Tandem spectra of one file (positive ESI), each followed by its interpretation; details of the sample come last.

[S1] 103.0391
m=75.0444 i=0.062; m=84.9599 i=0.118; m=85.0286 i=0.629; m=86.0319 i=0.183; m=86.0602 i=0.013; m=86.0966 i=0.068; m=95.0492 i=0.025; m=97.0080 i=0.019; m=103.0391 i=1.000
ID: Neutral losses: H2O to 85.0286. Fragments with one fitting formula: 85.0286 C4H5O2+, 75.0444 C3H7O2+. RT 6.9 min.

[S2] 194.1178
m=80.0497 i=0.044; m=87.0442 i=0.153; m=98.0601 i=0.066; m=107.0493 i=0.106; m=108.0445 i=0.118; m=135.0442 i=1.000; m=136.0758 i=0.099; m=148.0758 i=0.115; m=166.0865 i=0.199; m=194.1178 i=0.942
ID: Likely formula C11H15NO2 ([M+H]+, ion C11H16NO2+). RT 7.2 min.
Fragment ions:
m/z 194.1178 C11H16NO2+ (precursor)
m/z 166.0865 C9H12NO2+
m/z 148.0758 C9H10NO+
m/z 136.0758 C8H10NO+
m/z 135.0442 C8H7O2+
m/z 108.0445 C6H6NO+
m/z 107.0493 C7H7O+
m/z 98.0601 C5H8NO+
m/z 87.0442 C4H7O2+
m/z 80.0497 C5H6N+
Structure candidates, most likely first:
isoproterenol, CC(C)NCC(O)c1ccc(O)c(O)c1 as [M+H-H2O]+ (0.05)
2-phenyl-2-(propylamino)acetic acid, CCCNC(C(=O)O)c1ccccc1 as [M+H]+ (0.05)
2-phenyl-2-(propan-2-ylamino)acetic acid, CC(C)NC(C(=O)O)c1ccccc1 as [M+H]+ (0.03)
other (0.87)

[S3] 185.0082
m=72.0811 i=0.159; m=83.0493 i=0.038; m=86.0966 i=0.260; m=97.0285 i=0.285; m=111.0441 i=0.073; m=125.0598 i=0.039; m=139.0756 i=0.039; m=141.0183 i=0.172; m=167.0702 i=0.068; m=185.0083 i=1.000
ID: Neutral losses: CO2 to 141.0183. Fragments with one fitting formula: 97.0285 C5H5O2+. RT 7.0 min.

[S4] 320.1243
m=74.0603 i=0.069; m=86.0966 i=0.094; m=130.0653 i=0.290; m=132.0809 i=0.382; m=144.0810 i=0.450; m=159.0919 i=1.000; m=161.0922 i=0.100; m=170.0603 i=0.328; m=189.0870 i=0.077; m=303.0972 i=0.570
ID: Tentatively Tryptophyl-Aspartate, NC(Cc1c[nH]c2ccccc12)C(=O)NC(CC(=O)O)C(=O)O or a related isomer (C15H17N3O5, [M+H]+). RT 6.8 min.
Fragment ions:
m/z 303.0972 C15H15N2O5+
m/z 189.0870 C7H13N2O4+
m/z 170.0603 C11H8NO+
m/z 161.0922 C6H13N2O3+
m/z 159.0919 C10H11N2+
m/z 144.0810 C10H10N+
m/z 132.0809 C9H10N+
m/z 130.0653 C9H8N+
m/z 86.0966 C5H12N+
m/z 74.0603 C3H8NO+
Structure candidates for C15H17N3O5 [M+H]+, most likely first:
Tryptophyl-Aspartate, NC(Cc1c[nH]c2ccccc12)C(=O)NC(CC(=O)O)C(=O)O (0.70)
other (0.30)

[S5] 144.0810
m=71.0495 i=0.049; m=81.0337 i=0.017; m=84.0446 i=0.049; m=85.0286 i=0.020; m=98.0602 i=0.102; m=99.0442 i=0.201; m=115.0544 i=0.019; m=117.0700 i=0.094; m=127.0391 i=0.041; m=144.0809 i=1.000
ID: Best ion formula, uncertain: C10H10N+. RT 7.2 min.

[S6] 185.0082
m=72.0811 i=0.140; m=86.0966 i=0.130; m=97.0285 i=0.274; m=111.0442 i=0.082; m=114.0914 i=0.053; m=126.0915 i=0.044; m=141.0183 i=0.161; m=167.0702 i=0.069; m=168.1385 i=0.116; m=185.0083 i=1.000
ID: Neutral losses: CO2 to 141.0183. Fragments with one fitting formula: 97.0285 C5H5O2+. RT 6.5 min.

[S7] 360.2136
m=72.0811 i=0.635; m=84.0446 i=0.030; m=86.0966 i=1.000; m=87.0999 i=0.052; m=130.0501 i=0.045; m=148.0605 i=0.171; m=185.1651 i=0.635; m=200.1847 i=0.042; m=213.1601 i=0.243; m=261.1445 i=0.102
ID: Tentatively Ile-Val-Glu, CCC(C)C(N)C(=O)NC(C(=O)NC(CCC(=O)O)C(=O)O)C(C)C or a related isomer (C16H29N3O6, [M+H]+). RT 6.8 min.
Fragment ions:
m/z 261.1445 C11H21N2O5+
m/z 213.1601 C11H21N2O2+
m/z 185.1651 C10H21N2O+
m/z 148.0605 C5H10NO4+
m/z 130.0501 C5H8NO3+
m/z 86.0966 C5H12N+
m/z 72.0811 C4H10N+
Structure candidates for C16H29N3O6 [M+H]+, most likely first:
Ile-Val-Glu, CCC(C)C(N)C(=O)NC(C(=O)NC(CCC(=O)O)C(=O)O)C(C)C (0.29)
Leu-Val-Glu, CC(C)CC(N)C(=O)NC(C(=O)NC(CCC(=O)O)C(=O)O)C(C)C (0.06)
Val-Ile-Glu, CCC(C)C(NC(=O)C(N)C(C)C)C(=O)NC(CCC(=O)O)C(=O)O (0.04)
other (0.61)

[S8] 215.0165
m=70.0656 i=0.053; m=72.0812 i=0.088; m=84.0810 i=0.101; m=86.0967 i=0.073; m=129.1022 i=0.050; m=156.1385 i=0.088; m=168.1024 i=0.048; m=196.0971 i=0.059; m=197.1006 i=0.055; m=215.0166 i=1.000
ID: No confident match or formula. RT 7.0 min.

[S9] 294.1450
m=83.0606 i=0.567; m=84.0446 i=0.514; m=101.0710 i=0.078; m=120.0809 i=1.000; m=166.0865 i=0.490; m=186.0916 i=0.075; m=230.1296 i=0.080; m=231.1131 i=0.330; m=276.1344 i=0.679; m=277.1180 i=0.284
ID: Tentatively Gln-Phe, NC(=O)CCC(N)C(=O)NC(Cc1ccccc1)C(=O)O or a related isomer (C14H19N3O4, [M+H]+). Likely class: Carboxylic acids and derivatives. RT 6.3 min.
Fragment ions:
m/z 277.1180 C14H17N2O4+
m/z 276.1344 C14H18N3O3+
m/z 231.1131 C13H15N2O2+
m/z 230.1296 C13H16N3O+
m/z 186.0916 C12H12NO+
m/z 166.0865 C9H12NO2+
m/z 120.0809 C8H10N+
m/z 101.0710 C4H9N2O+
m/z 84.0446 C4H6NO+
m/z 83.0606 C4H7N2+
Structure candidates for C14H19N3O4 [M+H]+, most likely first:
Gln-Phe, NC(=O)CCC(N)C(=O)NC(Cc1ccccc1)C(=O)O (0.70)
other (0.30)

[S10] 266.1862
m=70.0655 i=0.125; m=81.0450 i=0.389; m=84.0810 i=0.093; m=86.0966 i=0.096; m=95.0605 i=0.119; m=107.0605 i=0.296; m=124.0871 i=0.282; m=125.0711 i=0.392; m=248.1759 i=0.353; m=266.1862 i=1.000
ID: Best ion formula, uncertain: C14H24N3O2+. A better scan would help confirm this. RT 7.2 min.
Fragment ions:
m/z 266.1862 C14H24N3O2+ (precursor)
m/z 248.1759 C14H22N3O+
m/z 125.0711 C6H9N2O+
m/z 124.0871 C6H10N3+
m/z 107.0605 C6H7N2+
m/z 95.0605 C5H7N2+
m/z 86.0966 C5H12N+
m/z 84.0810 C5H10N+
m/z 81.0450 C4H5N2+
m/z 70.0655 C4H8N+

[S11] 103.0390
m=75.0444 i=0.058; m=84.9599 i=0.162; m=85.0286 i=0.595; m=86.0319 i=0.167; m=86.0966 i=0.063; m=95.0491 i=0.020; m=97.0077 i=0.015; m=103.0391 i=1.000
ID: Neutral losses: H2O to 85.0286. Fragments with one fitting formula: 85.0286 C4H5O2+, 75.0444 C3H7O2+. RT 6.4 min.

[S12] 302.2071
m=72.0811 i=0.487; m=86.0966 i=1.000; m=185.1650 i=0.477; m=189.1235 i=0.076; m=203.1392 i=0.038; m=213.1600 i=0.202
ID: Tentatively Ile-Val-Ala, CCC(C)C(N)C(=O)NC(C(=O)NC(C)C(=O)O)C(C)C or a related isomer (C14H27N3O4, [M+H]+). RT 6.5 min.
Fragment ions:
m/z 213.1600 C11H21N2O2+
m/z 189.1235 C8H17N2O3+
m/z 185.1650 C10H21N2O+
m/z 86.0966 C5H12N+
m/z 72.0811 C4H10N+
Structure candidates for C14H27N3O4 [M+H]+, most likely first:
Ile-Val-Ala, CCC(C)C(N)C(=O)NC(C(=O)NC(C)C(=O)O)C(C)C (0.12)
Val-Ile-Ala, CCC(C)C(NC(=O)C(N)C(C)C)C(=O)NC(C)C(=O)O (0.04)
Leu-Val-Ala, CC(C)CC(N)C(=O)NC(C(=O)NC(C)C(=O)O)C(C)C (0.03)
other (0.81)

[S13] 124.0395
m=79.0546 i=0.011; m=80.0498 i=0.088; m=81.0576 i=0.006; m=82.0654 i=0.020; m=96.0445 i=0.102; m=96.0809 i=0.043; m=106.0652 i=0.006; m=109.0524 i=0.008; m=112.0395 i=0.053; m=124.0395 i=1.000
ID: Likely formula C6H5NO2 ([M+H]+, ion C6H6NO2+). A better scan would help confirm this. RT 6.2 min.
Fragment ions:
m/z 124.0395 C6H6NO2+ (precursor)
m/z 96.0445 C5H6NO+
m/z 80.0498 C5H6N+
Structure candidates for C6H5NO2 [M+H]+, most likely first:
nicotinic acid, O=C(O)c1cccnc1 (0.43)
Isonicotinic acid, O=C(O)c1ccncc1 (0.03)
other (0.54)

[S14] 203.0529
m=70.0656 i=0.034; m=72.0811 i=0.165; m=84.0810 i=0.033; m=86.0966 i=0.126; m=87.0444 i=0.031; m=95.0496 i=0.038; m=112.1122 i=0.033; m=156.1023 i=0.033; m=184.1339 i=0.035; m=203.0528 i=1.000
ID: Fragments with one fitting formula: 87.0444 C4H7O2+. RT 6.8 min.

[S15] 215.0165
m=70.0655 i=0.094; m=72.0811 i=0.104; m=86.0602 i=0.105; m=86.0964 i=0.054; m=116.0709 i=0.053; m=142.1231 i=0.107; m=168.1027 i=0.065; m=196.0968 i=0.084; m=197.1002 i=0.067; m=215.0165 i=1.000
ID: Unknown. RT 6.2 min.

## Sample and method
Organism or sample type: Solanum lycopersicum
MS platform: Q Exactive
Preparation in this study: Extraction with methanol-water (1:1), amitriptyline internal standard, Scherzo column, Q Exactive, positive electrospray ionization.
Sample metadata: method: Scherzo column, positive ESI, Q Exactive; extract: methanol-water (1:1); material: Mesocarp
Study: Tomato Endophyte Positive Mode
Tags: Tomato, Endophyte
Accession: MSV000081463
